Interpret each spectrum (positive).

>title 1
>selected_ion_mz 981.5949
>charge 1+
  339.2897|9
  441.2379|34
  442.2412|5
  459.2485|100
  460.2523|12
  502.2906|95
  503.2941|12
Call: Tentatively the lipid LPE 18:1 (C23H46NO7P, [2M+Na]+). Another ion of the same compound would help confirm this. RT = 442 s

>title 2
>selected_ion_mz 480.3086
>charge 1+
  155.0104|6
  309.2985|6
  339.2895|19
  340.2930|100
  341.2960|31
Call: Composition C23H47NO7P+; not identified further. RT = 443 s

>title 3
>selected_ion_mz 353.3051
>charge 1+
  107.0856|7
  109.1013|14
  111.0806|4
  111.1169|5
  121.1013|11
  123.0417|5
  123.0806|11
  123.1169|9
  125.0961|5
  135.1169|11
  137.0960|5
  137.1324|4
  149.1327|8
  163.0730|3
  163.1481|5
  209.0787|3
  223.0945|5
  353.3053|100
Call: Tentatively the lipid MG 19:1 (C22H42O4, [M+H-H2O]+). RT = 449 s.
Peak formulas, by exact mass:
m/z 107.0856 C8H11+
m/z 109.1013 C8H13+
m/z 111.0806 C7H11O+
m/z 111.1169 C8H15+
m/z 121.1013 C9H13+
m/z 123.0806 C8H11O+
m/z 123.1169 C9H15+
m/z 125.0961 C8H13O+
m/z 135.1169 C10H15+
m/z 137.0960 C9H13O+
m/z 137.1324 C10H17+
m/z 149.1327 C11H17+
m/z 163.1481 C12H19+
m/z 353.3053 C22H41O3+ precursor

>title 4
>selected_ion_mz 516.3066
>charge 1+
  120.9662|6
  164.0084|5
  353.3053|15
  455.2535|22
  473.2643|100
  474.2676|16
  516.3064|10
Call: C24H48NNaO7P+; most likely C24H48NO7P as [M+Na]+. No structure assigned. Class: Glycerophospholipids. RT = 452 s.
Peak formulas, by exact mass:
m/z 164.0084 C2H8NNaO4P+
m/z 353.3053 C22H41O3+
m/z 455.2535 C22H41NaO6P+ (loss of C2H7NO)
m/z 473.2643 C22H43NaO7P+ (loss of C2H5N)
m/z 516.3064 C24H48NNaO7P+ precursor

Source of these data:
Organism: Streptomyces sp.
Instrument: Q Exactive
Preparation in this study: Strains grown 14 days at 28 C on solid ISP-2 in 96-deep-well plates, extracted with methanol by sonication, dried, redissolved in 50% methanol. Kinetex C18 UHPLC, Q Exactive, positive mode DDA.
Time: 14 days
Medium: ISP-2 agar
Material: culture extract
Extract: methanol
Method: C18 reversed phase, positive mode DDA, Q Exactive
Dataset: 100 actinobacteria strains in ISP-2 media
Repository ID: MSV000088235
